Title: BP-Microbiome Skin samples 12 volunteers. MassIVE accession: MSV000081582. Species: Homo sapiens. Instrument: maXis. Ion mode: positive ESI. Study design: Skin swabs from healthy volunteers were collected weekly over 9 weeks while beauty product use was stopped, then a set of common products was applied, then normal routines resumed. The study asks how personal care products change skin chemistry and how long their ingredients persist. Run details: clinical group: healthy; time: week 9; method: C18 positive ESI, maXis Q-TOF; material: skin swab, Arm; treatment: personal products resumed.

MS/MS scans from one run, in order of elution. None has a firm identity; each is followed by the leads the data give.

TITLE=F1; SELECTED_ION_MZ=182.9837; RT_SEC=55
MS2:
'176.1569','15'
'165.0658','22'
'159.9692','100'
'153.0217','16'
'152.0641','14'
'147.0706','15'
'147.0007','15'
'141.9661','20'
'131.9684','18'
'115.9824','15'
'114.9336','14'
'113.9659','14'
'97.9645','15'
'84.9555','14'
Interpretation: Likely inorganic or metal-containing ion. A better scan would help confirm this.

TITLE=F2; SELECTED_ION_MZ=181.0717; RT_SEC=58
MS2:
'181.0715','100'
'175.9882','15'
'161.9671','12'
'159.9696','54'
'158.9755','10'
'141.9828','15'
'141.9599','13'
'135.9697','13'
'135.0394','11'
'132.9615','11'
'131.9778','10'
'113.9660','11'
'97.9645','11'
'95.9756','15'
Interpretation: Ion formula probably C7H9N4O2+. This spectrum alone may not be enough to confirm it. Some main peaks are unassigned, so the spectrum may be mixed.

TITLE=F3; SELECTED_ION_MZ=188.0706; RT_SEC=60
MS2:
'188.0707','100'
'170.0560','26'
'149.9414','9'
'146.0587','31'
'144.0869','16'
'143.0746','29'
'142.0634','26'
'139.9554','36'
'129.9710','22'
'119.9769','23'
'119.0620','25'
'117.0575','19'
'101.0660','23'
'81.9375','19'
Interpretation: Composition C11H10NO2+; not identified further. Some main peaks are unassigned, so the spectrum may be mixed.

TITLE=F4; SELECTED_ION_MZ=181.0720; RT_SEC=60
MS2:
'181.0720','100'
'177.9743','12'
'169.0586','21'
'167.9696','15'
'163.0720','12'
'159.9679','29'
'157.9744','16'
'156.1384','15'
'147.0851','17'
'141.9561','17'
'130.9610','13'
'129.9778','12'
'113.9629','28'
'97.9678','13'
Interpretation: Ion formula probably C7H9N4O2+. This spectrum alone may not be enough to confirm it. Some main peaks are unassigned, so the spectrum may be mixed.

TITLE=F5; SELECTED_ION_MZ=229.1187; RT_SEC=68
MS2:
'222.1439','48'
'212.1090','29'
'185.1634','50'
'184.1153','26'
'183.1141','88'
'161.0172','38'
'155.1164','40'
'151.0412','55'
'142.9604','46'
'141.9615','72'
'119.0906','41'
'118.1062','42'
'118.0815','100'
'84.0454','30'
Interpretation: Neutral losses: CH2O2 to 183.1141. Fragments with one fitting formula: 84.0454 C4H6NO+. Commonly read as 84.0454 (glutamate or glutamine fragment), though other structures fit. No formula scored well. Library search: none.

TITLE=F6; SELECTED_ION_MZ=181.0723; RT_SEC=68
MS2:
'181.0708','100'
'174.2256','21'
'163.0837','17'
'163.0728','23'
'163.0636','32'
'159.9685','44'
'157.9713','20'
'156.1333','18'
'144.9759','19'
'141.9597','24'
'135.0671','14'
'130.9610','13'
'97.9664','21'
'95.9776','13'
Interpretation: Likely inorganic or metal-containing ion. A better scan would help confirm this.

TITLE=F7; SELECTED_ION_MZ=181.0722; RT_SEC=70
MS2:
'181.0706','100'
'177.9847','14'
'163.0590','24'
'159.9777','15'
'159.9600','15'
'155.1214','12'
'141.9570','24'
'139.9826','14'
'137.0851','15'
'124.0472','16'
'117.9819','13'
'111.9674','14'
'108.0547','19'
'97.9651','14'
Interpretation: Ion formula probably C7H9N4O2+. This spectrum alone may not be enough to confirm it. Some main peaks are unassigned, so the spectrum may be mixed.

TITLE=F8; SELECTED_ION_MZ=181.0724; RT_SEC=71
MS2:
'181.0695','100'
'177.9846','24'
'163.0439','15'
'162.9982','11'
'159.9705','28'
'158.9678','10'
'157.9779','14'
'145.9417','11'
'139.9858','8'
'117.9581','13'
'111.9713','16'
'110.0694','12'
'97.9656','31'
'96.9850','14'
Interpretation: Likely inorganic or metal-containing ion. A better scan would help confirm this.

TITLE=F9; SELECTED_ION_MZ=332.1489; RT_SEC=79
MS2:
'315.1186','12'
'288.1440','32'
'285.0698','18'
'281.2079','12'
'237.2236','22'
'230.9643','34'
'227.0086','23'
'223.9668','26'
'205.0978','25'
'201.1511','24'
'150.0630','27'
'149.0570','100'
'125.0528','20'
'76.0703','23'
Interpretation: Ion formula probably C18H22NO5+. A better scan would help confirm this. Some main peaks are unassigned, so the spectrum may be mixed.

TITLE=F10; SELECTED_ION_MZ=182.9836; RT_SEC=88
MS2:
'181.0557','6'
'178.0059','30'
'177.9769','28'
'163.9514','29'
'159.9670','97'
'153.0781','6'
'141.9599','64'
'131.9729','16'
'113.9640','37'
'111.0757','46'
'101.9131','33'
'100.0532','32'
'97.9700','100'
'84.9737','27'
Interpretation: Likely inorganic or metal-containing ion. A better scan would help confirm this.

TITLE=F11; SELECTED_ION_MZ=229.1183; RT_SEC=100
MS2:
'229.1190','100' [C10H17N2O4+ (precursor)]
'212.2361','19'
'211.1063','11' [C10H15N2O3+ (H2O lost)]
'201.1227','11' [C9H17N2O3+ (CO lost)]
'184.1175','17'
'183.1117','82' [C9H15N2O2+ (CH2O2 lost)]
'170.0575','12'
'163.9665','11'
'159.1181','11'
'129.0545','12' [C6H9O3+]
'118.0856','52' [C5H12NO2+]
'116.0709','51' [C5H10NO2+]
'100.9579','13'
'99.0436','12' [C5H7O2+]
Interpretation: C10H17N2O4+; most likely C10H16N2O4 as [M+H]+. No structure assigned. Likely class: Carboxylic acids and derivatives.
Structure candidates for C10H16N2O4 [M+H]+, most likely first: Pyroglutamylvaline, CC(C)C(NC(=O)C1CCC(=O)N1)C(=O)O: 0.39; something else: 0.61

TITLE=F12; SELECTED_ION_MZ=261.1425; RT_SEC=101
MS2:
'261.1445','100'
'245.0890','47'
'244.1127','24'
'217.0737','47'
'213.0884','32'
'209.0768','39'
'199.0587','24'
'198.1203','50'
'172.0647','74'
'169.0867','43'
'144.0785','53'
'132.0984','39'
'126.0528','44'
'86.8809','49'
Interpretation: Composition C11H21N2O5+; not identified further. A better scan would help confirm this.

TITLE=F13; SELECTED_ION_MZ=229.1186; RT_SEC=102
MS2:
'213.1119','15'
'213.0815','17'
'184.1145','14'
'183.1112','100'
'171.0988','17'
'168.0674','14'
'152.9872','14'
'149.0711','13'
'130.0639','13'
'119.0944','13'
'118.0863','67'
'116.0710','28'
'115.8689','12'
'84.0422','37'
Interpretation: Fragments with one fitting formula: 118.0863 C5H12NO2+, 116.0710 C5H10NO2+. No formula scored well. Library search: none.

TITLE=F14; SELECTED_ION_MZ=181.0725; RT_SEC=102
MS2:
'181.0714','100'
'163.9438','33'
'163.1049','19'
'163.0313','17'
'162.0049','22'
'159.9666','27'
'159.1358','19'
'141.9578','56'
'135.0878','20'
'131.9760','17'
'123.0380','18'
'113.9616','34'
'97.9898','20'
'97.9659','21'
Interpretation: Likely inorganic or metal-containing ion. A better scan would help confirm this.

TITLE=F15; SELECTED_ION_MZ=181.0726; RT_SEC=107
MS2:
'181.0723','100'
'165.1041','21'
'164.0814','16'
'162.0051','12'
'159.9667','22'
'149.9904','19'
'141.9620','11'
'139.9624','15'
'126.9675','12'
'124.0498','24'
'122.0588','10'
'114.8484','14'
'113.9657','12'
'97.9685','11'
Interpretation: Likely inorganic or metal-containing ion. A better scan would help confirm this.

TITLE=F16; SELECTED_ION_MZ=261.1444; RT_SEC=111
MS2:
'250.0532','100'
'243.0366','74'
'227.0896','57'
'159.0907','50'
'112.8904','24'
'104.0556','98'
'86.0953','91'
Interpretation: Ion formula probably C11H21N2O5+. A better scan would help confirm this.

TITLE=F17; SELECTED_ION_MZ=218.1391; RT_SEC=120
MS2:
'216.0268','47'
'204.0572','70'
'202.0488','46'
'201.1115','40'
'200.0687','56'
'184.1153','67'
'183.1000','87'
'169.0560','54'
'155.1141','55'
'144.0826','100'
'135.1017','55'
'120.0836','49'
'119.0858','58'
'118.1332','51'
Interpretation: Ion formula probably C10H20NO4+. Some main peaks are unassigned, so the spectrum may be mixed.

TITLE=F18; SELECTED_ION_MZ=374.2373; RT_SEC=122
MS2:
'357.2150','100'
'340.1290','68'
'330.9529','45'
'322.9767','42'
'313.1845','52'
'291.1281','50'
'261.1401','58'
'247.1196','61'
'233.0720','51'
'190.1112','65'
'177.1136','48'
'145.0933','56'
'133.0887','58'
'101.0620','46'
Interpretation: Ion formula probably C15H36NO9+. This spectrum alone may not be enough to confirm it. Some main peaks are unassigned, so the spectrum may be mixed.

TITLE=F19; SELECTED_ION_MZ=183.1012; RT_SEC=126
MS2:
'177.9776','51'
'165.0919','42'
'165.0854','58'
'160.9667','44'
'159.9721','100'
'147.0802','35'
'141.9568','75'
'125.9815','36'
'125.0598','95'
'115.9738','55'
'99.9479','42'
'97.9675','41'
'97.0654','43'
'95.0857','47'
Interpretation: C10H15O3+; most likely C10H14O3 as [M+H]+. No structure assigned. Some main peaks are unassigned, so the spectrum may be mixed.

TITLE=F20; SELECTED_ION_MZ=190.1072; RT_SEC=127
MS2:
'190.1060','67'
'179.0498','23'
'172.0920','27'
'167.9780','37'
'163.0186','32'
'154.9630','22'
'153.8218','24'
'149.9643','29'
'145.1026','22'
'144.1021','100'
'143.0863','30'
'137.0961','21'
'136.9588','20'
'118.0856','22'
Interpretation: Composition C8H16NO4+; not identified further. Some main peaks are unassigned, so the spectrum may be mixed.

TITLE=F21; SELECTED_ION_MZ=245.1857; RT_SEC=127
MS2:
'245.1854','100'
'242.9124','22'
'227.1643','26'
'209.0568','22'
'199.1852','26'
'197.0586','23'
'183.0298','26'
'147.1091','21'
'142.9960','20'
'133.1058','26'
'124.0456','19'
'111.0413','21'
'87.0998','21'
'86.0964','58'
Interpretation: Ion formula probably C12H25N2O3+. Some main peaks are unassigned, so the spectrum may be mixed.

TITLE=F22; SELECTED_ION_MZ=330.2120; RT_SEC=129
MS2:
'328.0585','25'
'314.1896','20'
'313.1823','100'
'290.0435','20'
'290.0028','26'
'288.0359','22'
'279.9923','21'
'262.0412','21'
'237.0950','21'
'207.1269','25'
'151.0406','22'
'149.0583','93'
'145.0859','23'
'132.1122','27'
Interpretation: Fragments with one fitting formula: 132.1122 C5H14N3O+. No formula scored well. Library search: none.

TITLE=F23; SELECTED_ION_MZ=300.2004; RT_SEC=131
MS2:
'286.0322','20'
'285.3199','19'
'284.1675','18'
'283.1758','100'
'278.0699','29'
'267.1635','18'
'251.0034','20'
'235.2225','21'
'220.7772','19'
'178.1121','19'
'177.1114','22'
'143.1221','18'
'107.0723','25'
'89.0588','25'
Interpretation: Composition C12H30NO7+; not identified further. A better scan would help confirm this. Some main peaks are unassigned, so the spectrum may be mixed.

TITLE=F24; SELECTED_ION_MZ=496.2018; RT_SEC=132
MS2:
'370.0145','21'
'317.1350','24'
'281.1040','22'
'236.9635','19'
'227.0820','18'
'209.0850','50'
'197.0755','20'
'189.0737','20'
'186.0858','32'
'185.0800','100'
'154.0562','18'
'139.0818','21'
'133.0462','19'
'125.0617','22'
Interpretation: Ion formula probably C20H34NO13+. A better scan would help confirm this.

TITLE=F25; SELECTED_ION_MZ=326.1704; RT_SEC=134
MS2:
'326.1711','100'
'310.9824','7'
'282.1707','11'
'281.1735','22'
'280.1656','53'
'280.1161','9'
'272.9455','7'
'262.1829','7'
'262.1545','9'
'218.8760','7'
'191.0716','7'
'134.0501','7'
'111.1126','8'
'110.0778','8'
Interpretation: Ion formula probably C15H24N3O5+. A better scan would help confirm this.

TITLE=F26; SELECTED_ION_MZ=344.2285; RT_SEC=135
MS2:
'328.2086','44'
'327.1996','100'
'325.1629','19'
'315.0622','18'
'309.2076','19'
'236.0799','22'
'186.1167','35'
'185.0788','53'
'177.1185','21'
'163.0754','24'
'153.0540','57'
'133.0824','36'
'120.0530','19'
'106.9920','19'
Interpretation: Composition C14H34NO8+; not identified further. A better scan would help confirm this. Some main peaks are unassigned, so the spectrum may be mixed.

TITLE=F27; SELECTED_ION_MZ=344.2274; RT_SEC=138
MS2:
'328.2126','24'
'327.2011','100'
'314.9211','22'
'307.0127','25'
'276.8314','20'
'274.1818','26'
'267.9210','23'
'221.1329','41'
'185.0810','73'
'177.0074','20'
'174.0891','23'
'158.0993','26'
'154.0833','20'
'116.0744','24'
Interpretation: Composition C14H34NO8+; not identified further. A better scan would help confirm this. Some main peaks are unassigned, so the spectrum may be mixed.

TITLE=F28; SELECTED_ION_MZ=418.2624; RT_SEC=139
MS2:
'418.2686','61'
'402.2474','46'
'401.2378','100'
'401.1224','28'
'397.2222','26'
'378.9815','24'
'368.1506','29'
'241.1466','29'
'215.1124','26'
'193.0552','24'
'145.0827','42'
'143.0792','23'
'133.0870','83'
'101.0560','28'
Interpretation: Neutral losses: NH3 to 401.2378. No formula scored well. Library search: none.

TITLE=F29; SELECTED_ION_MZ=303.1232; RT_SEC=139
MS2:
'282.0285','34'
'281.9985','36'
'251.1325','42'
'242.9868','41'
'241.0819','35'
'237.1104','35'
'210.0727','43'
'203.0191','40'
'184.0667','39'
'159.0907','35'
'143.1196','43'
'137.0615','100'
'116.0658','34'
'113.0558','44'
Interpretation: Ion formula probably C17H19O5+. A better scan would help confirm this. Some main peaks are unassigned, so the spectrum may be mixed.
